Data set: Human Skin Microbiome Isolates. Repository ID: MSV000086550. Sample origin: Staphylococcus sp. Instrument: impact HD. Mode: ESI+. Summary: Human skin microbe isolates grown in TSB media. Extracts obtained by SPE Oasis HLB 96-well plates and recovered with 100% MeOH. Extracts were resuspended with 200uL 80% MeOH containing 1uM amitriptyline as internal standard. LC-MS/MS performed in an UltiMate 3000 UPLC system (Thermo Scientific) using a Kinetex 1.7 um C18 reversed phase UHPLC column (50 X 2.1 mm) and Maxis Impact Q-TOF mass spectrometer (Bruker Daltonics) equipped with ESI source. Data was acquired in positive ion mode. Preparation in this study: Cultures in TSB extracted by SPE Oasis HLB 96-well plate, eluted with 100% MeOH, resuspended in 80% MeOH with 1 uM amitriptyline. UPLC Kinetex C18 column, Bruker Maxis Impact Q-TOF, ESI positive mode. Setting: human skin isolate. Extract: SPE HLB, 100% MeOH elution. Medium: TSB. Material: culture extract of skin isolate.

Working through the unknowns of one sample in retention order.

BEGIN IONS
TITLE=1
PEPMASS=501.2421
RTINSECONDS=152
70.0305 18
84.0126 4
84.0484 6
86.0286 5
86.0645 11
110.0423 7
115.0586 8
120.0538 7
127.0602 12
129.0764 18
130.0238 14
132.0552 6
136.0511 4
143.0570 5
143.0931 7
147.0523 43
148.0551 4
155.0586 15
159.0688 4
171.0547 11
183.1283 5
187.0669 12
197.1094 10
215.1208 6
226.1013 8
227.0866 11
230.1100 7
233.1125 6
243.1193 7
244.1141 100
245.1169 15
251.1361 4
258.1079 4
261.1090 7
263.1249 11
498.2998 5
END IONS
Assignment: By mass alone: 143.0931 C5H11N4O+, 132.0552 C7H6N3+.

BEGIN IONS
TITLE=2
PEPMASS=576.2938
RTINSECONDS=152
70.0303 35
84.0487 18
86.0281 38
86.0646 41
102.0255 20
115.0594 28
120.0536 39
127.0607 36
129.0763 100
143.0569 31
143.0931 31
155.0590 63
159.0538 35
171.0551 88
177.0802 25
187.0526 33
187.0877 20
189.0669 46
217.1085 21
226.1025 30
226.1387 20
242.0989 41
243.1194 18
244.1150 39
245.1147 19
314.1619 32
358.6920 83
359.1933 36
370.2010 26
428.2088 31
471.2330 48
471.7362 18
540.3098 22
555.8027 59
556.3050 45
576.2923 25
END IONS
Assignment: By mass alone: 143.0931 C5H11N4O+.

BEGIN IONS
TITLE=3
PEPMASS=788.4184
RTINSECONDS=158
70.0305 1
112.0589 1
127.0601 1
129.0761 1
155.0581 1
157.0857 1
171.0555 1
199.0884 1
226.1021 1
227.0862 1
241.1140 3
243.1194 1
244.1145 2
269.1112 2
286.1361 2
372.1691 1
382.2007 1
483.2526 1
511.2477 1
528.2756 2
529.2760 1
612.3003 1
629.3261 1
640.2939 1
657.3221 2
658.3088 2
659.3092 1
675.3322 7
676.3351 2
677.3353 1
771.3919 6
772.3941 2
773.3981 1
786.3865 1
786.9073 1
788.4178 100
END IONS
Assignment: Precursor loses NH3 to 771.3919. By mass alone: 157.0857 C8H13O3+.

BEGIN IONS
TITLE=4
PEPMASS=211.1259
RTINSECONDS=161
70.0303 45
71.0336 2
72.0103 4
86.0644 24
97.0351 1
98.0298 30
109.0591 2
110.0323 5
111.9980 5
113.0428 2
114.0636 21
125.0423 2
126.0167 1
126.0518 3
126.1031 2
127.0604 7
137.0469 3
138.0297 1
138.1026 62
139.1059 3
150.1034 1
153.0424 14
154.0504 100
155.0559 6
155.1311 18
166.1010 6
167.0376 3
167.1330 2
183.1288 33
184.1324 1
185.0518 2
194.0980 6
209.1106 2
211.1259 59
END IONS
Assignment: Unassigned.

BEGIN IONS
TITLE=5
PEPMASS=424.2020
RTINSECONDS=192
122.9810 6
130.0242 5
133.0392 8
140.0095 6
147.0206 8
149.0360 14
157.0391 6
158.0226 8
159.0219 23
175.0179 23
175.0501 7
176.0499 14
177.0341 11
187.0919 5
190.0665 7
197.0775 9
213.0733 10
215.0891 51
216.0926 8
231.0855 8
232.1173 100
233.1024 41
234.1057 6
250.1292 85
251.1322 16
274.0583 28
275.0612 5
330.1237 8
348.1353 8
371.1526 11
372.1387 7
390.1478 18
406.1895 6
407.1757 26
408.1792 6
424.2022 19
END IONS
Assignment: Precursor loses NH3 to 407.1757. By mass alone: 133.0392 C7H5N2O+. Candidate ion formulas, none certain: C19H30N5O4S+ (72% of fragment height).

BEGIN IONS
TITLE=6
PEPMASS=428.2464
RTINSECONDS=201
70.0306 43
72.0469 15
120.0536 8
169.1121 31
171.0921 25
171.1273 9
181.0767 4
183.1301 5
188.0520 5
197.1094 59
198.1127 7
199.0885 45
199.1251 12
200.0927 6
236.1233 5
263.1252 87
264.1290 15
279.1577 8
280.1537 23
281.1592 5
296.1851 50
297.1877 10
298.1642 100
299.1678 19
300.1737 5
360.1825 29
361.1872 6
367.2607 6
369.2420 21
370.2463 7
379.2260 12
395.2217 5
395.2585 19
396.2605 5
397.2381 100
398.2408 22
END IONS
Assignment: Precursor loses C5H8 to 360.1825. By mass alone: 171.0921 C11H11N2+.

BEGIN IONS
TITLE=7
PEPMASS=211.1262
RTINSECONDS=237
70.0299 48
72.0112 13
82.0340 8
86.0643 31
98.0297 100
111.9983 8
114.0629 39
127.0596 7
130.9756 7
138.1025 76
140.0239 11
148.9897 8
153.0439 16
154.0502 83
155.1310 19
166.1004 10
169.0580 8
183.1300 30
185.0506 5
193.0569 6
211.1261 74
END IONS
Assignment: Precursor loses CO to 183.1300.

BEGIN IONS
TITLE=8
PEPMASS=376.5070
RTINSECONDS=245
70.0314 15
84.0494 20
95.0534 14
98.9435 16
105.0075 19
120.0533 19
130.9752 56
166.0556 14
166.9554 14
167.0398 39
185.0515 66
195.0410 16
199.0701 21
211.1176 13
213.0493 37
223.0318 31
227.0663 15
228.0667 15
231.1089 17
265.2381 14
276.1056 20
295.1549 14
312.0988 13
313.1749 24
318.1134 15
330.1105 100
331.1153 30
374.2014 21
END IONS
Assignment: Likely inorganic or metal-containing ion. A better scan would help confirm this. Confidence 0.77.

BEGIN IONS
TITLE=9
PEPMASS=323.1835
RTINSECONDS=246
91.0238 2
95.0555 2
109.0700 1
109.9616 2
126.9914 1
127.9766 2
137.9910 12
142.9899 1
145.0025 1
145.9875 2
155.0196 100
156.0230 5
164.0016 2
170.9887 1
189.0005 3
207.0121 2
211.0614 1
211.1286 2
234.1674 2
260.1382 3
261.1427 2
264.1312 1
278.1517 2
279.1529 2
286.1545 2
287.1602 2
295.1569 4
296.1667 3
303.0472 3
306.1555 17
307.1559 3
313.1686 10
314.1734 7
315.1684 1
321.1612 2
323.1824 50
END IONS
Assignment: Precursor loses NH3 to 306.1555.

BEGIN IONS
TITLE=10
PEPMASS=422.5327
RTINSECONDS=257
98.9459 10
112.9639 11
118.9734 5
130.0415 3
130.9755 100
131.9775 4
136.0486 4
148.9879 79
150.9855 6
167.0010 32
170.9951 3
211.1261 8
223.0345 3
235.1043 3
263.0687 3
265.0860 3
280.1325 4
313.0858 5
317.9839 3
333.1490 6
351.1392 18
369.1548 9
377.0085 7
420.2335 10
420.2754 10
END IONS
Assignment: Likely inorganic or metal-containing ion. Confidence 0.80.

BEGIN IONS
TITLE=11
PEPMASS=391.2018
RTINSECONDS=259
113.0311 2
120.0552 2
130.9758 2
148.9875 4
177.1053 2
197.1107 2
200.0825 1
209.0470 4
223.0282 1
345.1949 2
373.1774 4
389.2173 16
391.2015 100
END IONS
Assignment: Precursor loses CH2O2 to 345.1949. By mass alone: 120.0552 C6H6N3+.

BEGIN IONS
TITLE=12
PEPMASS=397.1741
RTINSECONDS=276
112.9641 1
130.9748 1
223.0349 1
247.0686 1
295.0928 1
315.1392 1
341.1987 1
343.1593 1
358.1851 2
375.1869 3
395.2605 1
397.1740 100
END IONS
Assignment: Best ion formula, uncertain: C20H26N2NaO5+. A better scan would help confirm this.

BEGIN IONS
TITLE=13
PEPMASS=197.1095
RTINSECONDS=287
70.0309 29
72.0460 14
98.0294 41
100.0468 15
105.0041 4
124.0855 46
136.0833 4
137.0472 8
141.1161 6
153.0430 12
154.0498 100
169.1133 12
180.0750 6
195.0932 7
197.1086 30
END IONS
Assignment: Precursor loses CO to 169.1133.

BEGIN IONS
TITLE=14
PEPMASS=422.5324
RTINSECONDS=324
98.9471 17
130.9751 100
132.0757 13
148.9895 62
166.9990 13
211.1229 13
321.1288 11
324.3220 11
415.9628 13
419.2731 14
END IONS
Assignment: Likely inorganic or metal-containing ion. Confidence 0.80.

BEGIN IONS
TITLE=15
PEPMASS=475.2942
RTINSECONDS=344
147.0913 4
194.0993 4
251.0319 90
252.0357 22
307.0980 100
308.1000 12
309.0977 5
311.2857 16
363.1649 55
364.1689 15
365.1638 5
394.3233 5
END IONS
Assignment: Best ion formula, uncertain: C26H35N8O+. This ion alone may not settle the call. Much of the strong signal is not assigned to this ion.

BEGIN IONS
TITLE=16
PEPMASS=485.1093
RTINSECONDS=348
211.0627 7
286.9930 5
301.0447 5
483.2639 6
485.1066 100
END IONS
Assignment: Likely siloxane background ion. A better scan would help confirm this. Confidence 0.93.
